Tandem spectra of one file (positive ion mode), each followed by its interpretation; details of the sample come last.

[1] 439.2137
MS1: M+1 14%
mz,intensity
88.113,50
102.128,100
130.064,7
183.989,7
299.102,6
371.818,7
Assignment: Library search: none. Formula: undetermined. Small ions: 102.128 C6H16N+, 88.113 C5H14N+. Elutes at 22.4 min. Collision energy 25.

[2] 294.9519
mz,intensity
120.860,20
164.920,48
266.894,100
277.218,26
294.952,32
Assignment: Reads as inorganic or metal-containing ion. This scan alone may not settle the call. Confidence 0.78. The spectrum may be mixed. Elutes at 22.4 min. Collision energy 25.

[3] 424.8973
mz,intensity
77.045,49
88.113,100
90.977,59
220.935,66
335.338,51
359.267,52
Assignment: Reads as inorganic or metal-containing ion. This scan alone may not settle the call. Confidence 0.78. The spectrum may be mixed. Elutes at 22.3 min. Collision energy 25.

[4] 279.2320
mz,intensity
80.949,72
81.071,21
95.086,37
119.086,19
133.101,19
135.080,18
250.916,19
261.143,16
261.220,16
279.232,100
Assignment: The ion is C18H31O2+. The spectrum may be mixed. Elutes at 22.3 min. Collision energy 25.

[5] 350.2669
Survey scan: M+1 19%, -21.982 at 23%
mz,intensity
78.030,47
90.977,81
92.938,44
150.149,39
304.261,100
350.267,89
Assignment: Ion formula probably C19H37NNaO3+. Elutes at 22.4 min. Collision energy 25.

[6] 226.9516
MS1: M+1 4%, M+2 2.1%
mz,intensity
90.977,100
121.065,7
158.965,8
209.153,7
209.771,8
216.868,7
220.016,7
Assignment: Probably not a sample metabolite as such: salt cluster ion, C3HO4F3Na3+. Confidence 0.97. Elutes at 22.2 min. Collision energy 25.

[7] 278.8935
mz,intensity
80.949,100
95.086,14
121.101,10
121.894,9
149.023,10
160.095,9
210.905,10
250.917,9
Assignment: Reads as inorganic or metal-containing ion. This scan alone may not settle the call. Confidence 0.78. The spectrum may be mixed. Elutes at 22.5 min. Collision energy 25.

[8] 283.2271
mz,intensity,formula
80.941,39,
81.071,43,C6H9+
89.060,95,
133.086,84,
265.181,48,
265.216,100,
Assignment: C17H31O3+; most likely C17H30O3 as [M+H]+. No structure assigned. Confidence 0.71. The spectrum may be mixed. Elutes at 22.4 min. Collision energy 25.

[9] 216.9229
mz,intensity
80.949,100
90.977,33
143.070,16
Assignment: Probably not a sample metabolite as such: salt cluster ion, C2H2O4ClNa4+. This scan alone may not settle the call. Confidence 0.95. The spectrum may be mixed. Elutes at 22.4 min. Collision energy 25.

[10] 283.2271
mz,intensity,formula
81.071,44,C6H9+
89.060,100,
95.086,57,C7H11+
133.086,97,
222.242,34,
265.216,61,
Assignment: C17H31O3+; most likely C17H30O3 as [M+H]+. No structure assigned. Confidence 0.78. The spectrum may be mixed. Elutes at 22.2 min. Collision energy 25.

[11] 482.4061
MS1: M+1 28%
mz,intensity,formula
89.060,100,
133.086,95,
248.010,38,
283.176,45,C12H27O7+
Assignment: C25H56NO7+; most likely C25H52O7 as [M+NH4]+. No structure assigned. Class: Organooxygen compounds. This scan alone may not settle the call. Confidence 0.87. Elutes at 22.2 min. Collision energy 25.
Chance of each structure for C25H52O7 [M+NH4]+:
  CCCCCCCCCCCCCOCCOCCOCCOCCOCCOCCO, p=0.25
  CCCCCCCCCCCC(C)OCCOCCOCCOCCOCCOCCO (in silico), p=0.05
  other, p=0.70

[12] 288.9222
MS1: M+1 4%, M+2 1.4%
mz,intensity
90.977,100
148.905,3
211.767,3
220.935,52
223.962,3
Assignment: Reads as inorganic or metal-containing ion. This scan alone may not settle the call. Confidence 0.78. Elutes at 22.2 min. Collision energy 25.

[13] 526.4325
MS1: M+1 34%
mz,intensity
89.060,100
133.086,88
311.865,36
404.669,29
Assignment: C27H60NO8+; most likely C27H56O8 as [M+NH4]+. No structure assigned. Class: Organooxygen compounds. This scan alone may not settle the call. Confidence 0.92. Elutes at 22.3 min. Collision energy 25.
Chance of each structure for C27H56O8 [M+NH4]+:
  CCCCCCCCCCCCCOCCOCCOCCOCCOCCOCCOCCO, p=0.17
  CCCCCCCCCCCC(C)OCCOCCOCCOCCOCCOCCOCCO (in silico), p=0.09
  other, p=0.74

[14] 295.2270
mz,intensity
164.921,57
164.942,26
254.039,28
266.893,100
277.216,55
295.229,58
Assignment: Ion formula probably C18H31O3+. Some main peaks are unassigned, so the spectrum may be mixed. The spectrum may be mixed. Elutes at 22.4 min. Collision energy 25.

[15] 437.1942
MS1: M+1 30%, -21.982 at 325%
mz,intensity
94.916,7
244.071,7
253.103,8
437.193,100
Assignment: Ion formula probably C24H30NaO6+. This ion alone may not settle the call. Elutes at 22.4 min. Collision energy 25.

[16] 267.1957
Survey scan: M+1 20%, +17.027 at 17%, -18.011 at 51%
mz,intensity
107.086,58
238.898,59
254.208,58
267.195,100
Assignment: Ion formula probably C16H27O3+. This scan alone may not settle the call. Elutes at 22.4 min. Collision energy 25.

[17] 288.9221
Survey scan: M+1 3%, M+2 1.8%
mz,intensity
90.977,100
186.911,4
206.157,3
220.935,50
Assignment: Reads as inorganic or metal-containing ion. Confidence 0.65. Elutes at 22.4 min. Collision energy 25.

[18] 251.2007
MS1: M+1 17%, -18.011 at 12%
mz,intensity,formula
81.071,27,C6H9+
95.086,24,C7H11+
97.065,24,C6H9O+
121.101,22,C9H13+
133.101,24,
215.179,21,
223.978,22,
233.190,24,C16H25O+ loss of H2O
241.988,67,
251.202,100,precursor
Assignment: The ion is C16H27O2+. Confidence 0.91. Elutes at 22.3 min. Collision energy 25.

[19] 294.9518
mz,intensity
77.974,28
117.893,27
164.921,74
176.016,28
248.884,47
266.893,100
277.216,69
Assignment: Reads as inorganic or metal-containing ion. Confidence 0.80. The spectrum may be mixed. Elutes at 22.3 min. Collision energy 25.

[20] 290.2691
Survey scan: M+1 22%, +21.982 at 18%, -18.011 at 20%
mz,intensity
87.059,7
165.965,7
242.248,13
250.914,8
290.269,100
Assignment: Ion formula probably C16H36NO3+. Elutes at 22.3 min. Collision energy 25.

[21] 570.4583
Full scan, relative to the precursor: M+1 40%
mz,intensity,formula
89.060,100,C4H9O2+
113.888,29,
133.086,63,C6H13O3+
165.071,28,C13H9+
177.113,38,C8H17O4+
478.140,34,
518.417,31,
Assignment: C29H64NO9+; most likely C29H60O9 as [M+NH4]+. No structure assigned. Confidence 0.88. Elutes at 22.4 min. Collision energy 25.
Chance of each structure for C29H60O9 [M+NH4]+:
  CCCCCCCCCCCCCOCCOCCOCCOCCOCCOCCOCCOCCO, p=0.30
  CC(C)CCCCCCCCCCOCCOCCOCCOCCOCCOCCOCCOCCO, p=0.05
  CCCCCCCCCCCCOCC(C)OCCOCCOCCOCCOCCOCCOCCO, p=0.04
  other, p=0.61

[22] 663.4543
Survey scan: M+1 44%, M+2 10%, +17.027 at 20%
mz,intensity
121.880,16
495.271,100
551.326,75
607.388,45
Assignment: The ion is C42H64O4P+. This scan alone may not settle the call. Elutes at 22.3 min. Collision energy 25.

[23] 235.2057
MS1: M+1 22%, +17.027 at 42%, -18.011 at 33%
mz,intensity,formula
81.071,26,C6H9+
217.196,59,C16H25+ loss of H2O
235.206,100,precursor
Assignment: The ion is C16H27O+. This scan alone may not settle the call. Confidence 0.97. Elutes at 22.4 min. Collision energy 25.
Chance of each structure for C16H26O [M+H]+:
  C=C1C2CC(CC2C2CCCC(O)C2)C1(C)C, p=0.32
  CC12CCCC3CC1C1(CCCC1)C(O)C32C, p=0.05
  1-(1-adamantyl)-2-cyclobutylethanol, OC(CC1CCC1)C12CC3CC(CC(C3)C1)C2, p=0.04
  other, p=0.59

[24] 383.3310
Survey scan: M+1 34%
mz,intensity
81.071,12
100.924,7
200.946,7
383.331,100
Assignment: Ion formula probably C27H43O+. Elutes at 22.3 min. Collision energy 25.

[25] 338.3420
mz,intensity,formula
88.113,100,C5H14N+
99.018,15,
118.093,14,
168.802,14,
333.256,15,
Assignment: Ion formula probably C22H44NO+. Confidence 0.84. The spectrum may be mixed. Elutes at 22.3 min. Collision energy 25.
Chance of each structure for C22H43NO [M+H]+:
  N-pentylheptadec-9-enamide, CCCCCCCC=CCCCCCCCC(=O)NCCCCC, p=0.30
  other, p=0.70

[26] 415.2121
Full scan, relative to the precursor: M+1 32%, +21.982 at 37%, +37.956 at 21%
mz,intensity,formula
90.977,5,
119.086,100,C9H11+
137.839,3,
147.166,3,
187.870,4,
257.026,4,
257.188,4,
393.263,4,
Assignment: Ion formula probably C24H31O6+. Confidence 0.82. Elutes at 22.4 min. Collision energy 25.
Chance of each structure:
  Schizandrin, COc1cc2c(c(OC)c1OC)-c1c(cc(OC)c(OC)c1OC)CC(C)(O)C(C)C2 as [M+H-H2O]+, p=0.47
  Dimethyldibenzylidene sorbitol, Cc1ccc(C2OC3COC(c4ccc(C)c(C)c4)OC3C(C(O)CO)O2)cc1C as [M+H]+, p=0.07
  other, p=0.46

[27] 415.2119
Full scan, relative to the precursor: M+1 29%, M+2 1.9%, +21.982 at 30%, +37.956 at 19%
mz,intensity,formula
80.948,3,
86.049,3,
119.086,100,C9H11+
186.235,3,
Assignment: Ion formula probably C24H31O6+. Confidence 0.81. Elutes at 22.3 min. Collision energy 25.
Chance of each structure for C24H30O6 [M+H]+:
  Dimethyldibenzylidene sorbitol, Cc1ccc(C2OC3COC(c4ccc(C)c(C)c4)OC3C(C(O)CO)O2)cc1C, p=0.30
  CCc1ccc(C2OC3COC(c4ccc(CC)cc4)OC3C(C(O)CO)O2)cc1, p=0.07
  other, p=0.63

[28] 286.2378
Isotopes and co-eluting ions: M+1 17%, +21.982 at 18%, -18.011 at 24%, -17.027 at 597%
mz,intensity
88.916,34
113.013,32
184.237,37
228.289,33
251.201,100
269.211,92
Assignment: Ion formula probably C16H32NO3+. Elutes at 22.3 min. Collision energy 25.

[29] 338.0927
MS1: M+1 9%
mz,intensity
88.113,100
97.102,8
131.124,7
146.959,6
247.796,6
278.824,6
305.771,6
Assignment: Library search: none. Candidate ion formulas, none certain: C18H16ClF3N+ 0.30. Small ions: 97.102 C7H13+, 88.113 C5H14N+. Elutes at 22.3 min. Collision energy 25.

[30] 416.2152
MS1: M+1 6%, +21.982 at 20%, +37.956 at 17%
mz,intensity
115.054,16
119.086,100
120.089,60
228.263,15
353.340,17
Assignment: Ion formula probably C24H31O6+. The selected precursor is its M+1 isotope peak. Confidence 0.87. Elutes at 22.3 min. Collision energy 25.

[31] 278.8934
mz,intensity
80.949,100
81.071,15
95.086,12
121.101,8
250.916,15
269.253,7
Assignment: Reads as inorganic or metal-containing ion. This scan alone may not settle the call. Confidence 0.78. The spectrum may be mixed. Elutes at 22.3 min. Collision energy 25.

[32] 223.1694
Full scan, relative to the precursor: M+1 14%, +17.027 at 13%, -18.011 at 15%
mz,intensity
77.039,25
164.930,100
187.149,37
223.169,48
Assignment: Ion formula probably C14H23O2+. Elutes at 22.4 min. Collision energy 25.

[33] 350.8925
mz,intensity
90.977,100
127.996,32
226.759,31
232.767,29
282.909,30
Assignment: Reads as inorganic or metal-containing ion. Confidence 0.65. Elutes at 22.4 min. Collision energy 25.

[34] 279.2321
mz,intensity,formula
80.949,100,
81.071,23,C6H9+
93.070,31,C7H9+
107.086,31,C8H11+
121.102,20,C9H13+
123.081,20,C8H11O+
135.117,21,C10H15+
164.921,22,
261.223,28,C18H29O+ loss of H2O
279.232,77,precursor
Assignment: Ion formula probably C18H31O2+. Confidence 0.82. The spectrum may be mixed. Elutes at 22.4 min. Collision energy 25.

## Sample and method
Source: Homo sapiens
Acquired on: Thermo Q Exactive Orbitrap
This injection: blank or medium control
Method: positive ion mode
Medium: DMEM with 10% fetal bovine serum
Strain: RCC4
Genotype: control shRNA (shNC)
Material: renal cancer cells
Extract: methanol-chloroform lipid extraction
Project: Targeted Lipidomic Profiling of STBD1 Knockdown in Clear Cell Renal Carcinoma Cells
